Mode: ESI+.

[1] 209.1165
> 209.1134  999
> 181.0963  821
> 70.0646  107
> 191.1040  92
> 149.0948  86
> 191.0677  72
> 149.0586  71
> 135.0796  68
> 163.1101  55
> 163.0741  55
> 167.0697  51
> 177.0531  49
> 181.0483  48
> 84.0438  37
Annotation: Precursor loses C2H4O2 to 149.0948. Small ions: 167.0697 C9H11O3+, 135.0796 C9H11O+, 70.0646 C4H8N+. Observed at 1.5 min.

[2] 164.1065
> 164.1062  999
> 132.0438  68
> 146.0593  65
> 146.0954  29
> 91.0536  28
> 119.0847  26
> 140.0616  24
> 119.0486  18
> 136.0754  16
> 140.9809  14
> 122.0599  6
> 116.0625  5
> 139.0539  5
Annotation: Ion C10H14NO+, likely [M+H]+ of C10H13NO; structure open. Observed at 1.6 min.

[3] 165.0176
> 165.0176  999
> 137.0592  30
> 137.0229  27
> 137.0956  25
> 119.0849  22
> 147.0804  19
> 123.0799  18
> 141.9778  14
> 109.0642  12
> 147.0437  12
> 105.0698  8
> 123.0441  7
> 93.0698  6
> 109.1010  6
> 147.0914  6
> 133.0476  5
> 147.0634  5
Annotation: Tentative composition C8H5O4+. May be an in-source fragment. Observed at 1.7 min.

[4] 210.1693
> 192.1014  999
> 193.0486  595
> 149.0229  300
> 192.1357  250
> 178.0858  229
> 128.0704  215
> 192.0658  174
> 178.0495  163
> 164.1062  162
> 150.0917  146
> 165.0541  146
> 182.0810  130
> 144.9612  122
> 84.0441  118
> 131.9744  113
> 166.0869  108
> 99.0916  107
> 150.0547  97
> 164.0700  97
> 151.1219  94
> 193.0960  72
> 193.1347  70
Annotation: Small ions: 151.1219 C9H15N2+, 99.0916 C5H11N2+. Observed at 1.7 min.

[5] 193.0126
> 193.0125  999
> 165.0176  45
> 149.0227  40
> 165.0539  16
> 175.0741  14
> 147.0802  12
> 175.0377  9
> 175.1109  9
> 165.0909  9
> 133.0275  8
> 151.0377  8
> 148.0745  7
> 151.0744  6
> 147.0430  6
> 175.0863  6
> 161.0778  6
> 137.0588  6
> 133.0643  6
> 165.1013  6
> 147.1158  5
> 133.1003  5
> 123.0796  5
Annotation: Tentative composition C9H5O5+. This scan alone may not settle the call. Observed at 1.7 min.

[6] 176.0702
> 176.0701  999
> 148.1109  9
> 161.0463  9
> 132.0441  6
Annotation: Ion C10H10NO2+, likely [M+H]+ of C10H9NO2; structure open. Confidence 0.82. Observed at 1.8 min.
Assigned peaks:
  176.0701 precursor
  161.0463 C9H7NO2+•
  132.0441 C8H6NO+ loss of C2H4O

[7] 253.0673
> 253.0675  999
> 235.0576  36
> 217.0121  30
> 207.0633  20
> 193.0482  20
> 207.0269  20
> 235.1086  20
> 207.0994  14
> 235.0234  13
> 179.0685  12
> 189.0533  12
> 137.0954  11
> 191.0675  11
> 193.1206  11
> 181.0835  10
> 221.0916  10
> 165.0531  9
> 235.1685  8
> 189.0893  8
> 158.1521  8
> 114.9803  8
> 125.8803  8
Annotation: Tentative composition C10H14NaO6+. Observed at 1.8 min.

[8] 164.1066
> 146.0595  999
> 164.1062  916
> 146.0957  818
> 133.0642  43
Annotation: Ion C10H14NO+, likely [M+H]+ of C10H13NO; structure open. Observed at 2.1 min.

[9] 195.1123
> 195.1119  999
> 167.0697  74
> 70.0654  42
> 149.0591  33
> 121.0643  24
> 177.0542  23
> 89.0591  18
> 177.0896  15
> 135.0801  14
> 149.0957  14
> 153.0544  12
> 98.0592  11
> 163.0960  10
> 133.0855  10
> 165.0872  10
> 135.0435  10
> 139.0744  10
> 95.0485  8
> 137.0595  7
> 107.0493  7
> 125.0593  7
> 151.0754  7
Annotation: Ion C10H15N2O2+, likely [M+H]+ of C10H14N2O2; structure open. Confidence 0.74. Observed at 2.1 min.
Assigned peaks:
  195.1119 precursor
  151.0754 C9H11O2+ loss of CH4N2
  149.0591 C9H9O2+ loss of CH6N2
  139.0744 C8H11O2+ loss of C2H4N2
  137.0595 C8H9O2+ loss of C2H6N2
  135.0801 C9H11O+ loss of CH4N2O
  135.0435 C8H7O2+ loss of C2H8N2
  125.0593 C7H9O2+ loss of C3H6N2
  121.0643 C8H9O+ loss of C2H6N2O
  107.0493 C7H7O+ loss of C3H8N2O
  98.0592 C5H8NO+ loss of C5H7NO
  95.0485 C6H7O+
  70.0654 C4H8N+
Candidates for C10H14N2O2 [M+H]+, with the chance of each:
  0.38 O=C1C2CCCN2C(=O)C2CCCN12
  0.07 C=CCC1NC(=O)C2CCCN2C1=O
  0.55 none of these

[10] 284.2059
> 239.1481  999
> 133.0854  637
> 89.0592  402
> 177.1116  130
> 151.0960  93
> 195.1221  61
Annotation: Tentatively 3,6,9,12,15-Pentaoxaheptadecan-1-ol, CCOCCOCCOCCOCCOCCO (C12H26O6, [M+NH4]+). Class: Organooxygen compounds. Confidence 0.55. Observed at 2.2 min.
Assigned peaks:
  239.1481 C10H23O6+ loss of C2H7N
  195.1221 C8H19O5+ loss of C4H11NO
  151.0960 C6H15O4+
  133.0854 C6H13O3+
  89.0592 C4H9O2+
Candidates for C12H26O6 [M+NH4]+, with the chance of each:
  0.55 3,6,9,12,15-Pentaoxaheptadecan-1-ol, CCOCCOCCOCCOCCOCCO
  0.45 none of these

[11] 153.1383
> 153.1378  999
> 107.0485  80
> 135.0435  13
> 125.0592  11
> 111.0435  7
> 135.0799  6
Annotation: Tentative composition C9H17N2+. This scan alone may not settle the call. Observed at 2.2 min.

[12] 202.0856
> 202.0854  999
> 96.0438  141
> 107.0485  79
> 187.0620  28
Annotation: Tentative composition C12H12NO2+. Confidence 0.83. Observed at 2.3 min.
Assigned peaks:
  202.0854 precursor
  187.0620 C11H9NO2+•
  107.0485 C7H7O+ loss of C5H5NO
  96.0438 C5H6NO+
Candidates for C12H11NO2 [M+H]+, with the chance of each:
  0.06 1-[(4-hydroxyphenyl)methyl]pyrrole-2-carbaldehyde, O=Cc1cccn1Cc1ccc(O)cc1
  0.06 4-(pyridin-3-yloxymethyl)phenol, Oc1ccc(COc2cccnc2)cc1
  0.03 1-[(4-hydroxyphenyl)methyl]pyridin-4-one, O=c1ccn(Cc2ccc(O)cc2)cc1
  0.85 none of these

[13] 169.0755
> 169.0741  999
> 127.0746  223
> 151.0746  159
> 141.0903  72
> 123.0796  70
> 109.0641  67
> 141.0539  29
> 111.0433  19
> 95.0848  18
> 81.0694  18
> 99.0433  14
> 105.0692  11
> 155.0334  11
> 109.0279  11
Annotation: Small ions: 95.0848 C7H11+, 81.0694 C6H9+. Observed at 2.5 min.

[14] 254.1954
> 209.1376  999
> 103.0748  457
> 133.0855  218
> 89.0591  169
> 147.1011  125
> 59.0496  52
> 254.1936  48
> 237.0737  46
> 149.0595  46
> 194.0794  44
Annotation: Ion C11H28NO5+, likely [M+NH4]+ of C11H24O5; structure open. Class: Organooxygen compounds. Confidence 0.82. Observed at 2.6 min.
Assigned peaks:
  254.1936 precursor
  209.1376 C9H21O5+ loss of C2H7N
  133.0855 C6H13O3+
  103.0748 C5H11O2+
  89.0591 C4H9O2+
  59.0496 C3H7O+
Candidates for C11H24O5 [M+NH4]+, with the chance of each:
  0.15 1-[2-[2-(2-ethoxyethoxy)ethoxy]ethoxy]-2-methoxyethane, CCOCCOCCOCCOCCOC
  0.85 none of these

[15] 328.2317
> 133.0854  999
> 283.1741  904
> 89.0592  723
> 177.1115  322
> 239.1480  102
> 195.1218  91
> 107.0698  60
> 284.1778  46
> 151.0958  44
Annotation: Ion C14H34NO7+, likely [M+NH4]+ of C14H30O7; structure open. Class: Organooxygen compounds. Confidence 0.90. Observed at 2.6 min.
Assigned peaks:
  283.1741 C12H27O7+ loss of C2H7N
  239.1480 C10H23O6+ loss of C4H11NO
  195.1218 C8H19O5+
  177.1115 C8H17O4+
  151.0958 C6H15O4+
  133.0854 C6H13O3+
  107.0698 C4H11O3+
  89.0592 C4H9O2+
Candidates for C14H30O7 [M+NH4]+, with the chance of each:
  0.61 CCOCCOCCOCCOCCOCCOCCO
  0.39 none of these

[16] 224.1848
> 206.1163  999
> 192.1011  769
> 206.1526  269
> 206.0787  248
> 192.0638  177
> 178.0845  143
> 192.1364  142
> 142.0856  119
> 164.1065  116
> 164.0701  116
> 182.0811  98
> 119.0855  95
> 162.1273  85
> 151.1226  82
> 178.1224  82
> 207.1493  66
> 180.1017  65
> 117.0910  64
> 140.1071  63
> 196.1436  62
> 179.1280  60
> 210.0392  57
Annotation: Tentative composition C10H26NO4+. This spectrum alone may not be enough to confirm it. Observed at 2.8 min.

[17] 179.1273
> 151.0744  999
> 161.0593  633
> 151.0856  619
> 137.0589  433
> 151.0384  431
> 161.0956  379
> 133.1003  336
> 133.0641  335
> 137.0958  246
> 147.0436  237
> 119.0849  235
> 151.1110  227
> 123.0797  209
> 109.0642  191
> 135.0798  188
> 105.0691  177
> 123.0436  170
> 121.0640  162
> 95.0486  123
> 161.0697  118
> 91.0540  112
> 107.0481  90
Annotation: The ion is C8H19O4+. Observed at 2.8 min.

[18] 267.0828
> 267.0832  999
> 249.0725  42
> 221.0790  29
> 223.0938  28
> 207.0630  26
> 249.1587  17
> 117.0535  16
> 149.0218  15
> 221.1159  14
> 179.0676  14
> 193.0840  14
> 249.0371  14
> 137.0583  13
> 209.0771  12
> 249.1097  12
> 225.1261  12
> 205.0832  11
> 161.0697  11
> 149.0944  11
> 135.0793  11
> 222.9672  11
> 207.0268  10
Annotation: The ion is C11H16NaO6+. Observed at 2.8 min.

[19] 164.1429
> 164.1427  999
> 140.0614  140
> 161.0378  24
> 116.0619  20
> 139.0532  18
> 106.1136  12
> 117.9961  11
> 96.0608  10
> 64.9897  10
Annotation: The ion is C11H18N+. This scan alone may not settle the call. Observed at 2.9 min.

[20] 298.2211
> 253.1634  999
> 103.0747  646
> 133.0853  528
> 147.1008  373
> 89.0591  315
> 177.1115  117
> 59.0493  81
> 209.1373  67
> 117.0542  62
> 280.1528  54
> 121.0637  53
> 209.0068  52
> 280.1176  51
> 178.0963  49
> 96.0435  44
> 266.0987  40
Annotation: Ion C13H32NO6+, likely [M+NH4]+ of C13H28O6; structure open. Class: Organooxygen compounds. Confidence 0.90. Observed at 2.9 min.
Assigned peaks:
  253.1634 C11H25O6+ loss of C2H7N
  209.1373 C9H21O5+ loss of C4H11NO
  147.1008 C7H15O3+
  133.0853 C6H13O3+
  121.0637 C8H9O+
  117.0542 C5H9O3+
  103.0747 C5H11O2+
  89.0591 C4H9O2+
  59.0493 C3H7O+

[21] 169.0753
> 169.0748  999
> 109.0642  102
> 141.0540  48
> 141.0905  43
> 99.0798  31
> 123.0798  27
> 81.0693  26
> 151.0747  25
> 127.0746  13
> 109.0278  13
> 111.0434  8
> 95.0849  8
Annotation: Small ions: 95.0849 C7H11+, 81.0693 C6H9+. Observed at 3.0 min.

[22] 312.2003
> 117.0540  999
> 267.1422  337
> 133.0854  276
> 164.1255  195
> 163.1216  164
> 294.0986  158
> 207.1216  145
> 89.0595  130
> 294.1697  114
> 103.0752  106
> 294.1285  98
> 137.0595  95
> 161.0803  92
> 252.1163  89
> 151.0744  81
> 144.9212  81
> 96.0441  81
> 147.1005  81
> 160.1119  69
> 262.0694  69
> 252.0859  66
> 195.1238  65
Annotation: Ion C13H30NO7+, likely [M+NH4]+ of C13H26O7; structure open. This scan alone may not settle the call. Confidence 0.85. Observed at 3.0 min.
Assigned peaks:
  267.1422 C11H23O7+ loss of C2H7N
  207.1216 C9H19O5+
  161.0803 C7H13O4+
  160.1119 C11H14N+
  151.0744 C9H11O2+
  147.1005 C7H15O3+
  137.0595 C8H9O2+
  133.0854 C6H13O3+
  117.0540 C5H9O3+
  103.0752 C5H11O2+
  89.0595 C4H9O2+
Candidates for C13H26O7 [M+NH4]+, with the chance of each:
  0.11 CCOCCOCCOCCOCCOCC(=O)OC
  0.07 CCOC(=O)CCOCCOCCOCCOCCO
  0.82 none of these

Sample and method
Source given for the study: environmental samples
Acquired on: LTQ Orbitrap Elite
Latitude and longitude as deposited: 32.58 N, 117.13 W
Method: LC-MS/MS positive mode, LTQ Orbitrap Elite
Site: Imperial Beach
Material: aerosol
Setting: coastal air
Project: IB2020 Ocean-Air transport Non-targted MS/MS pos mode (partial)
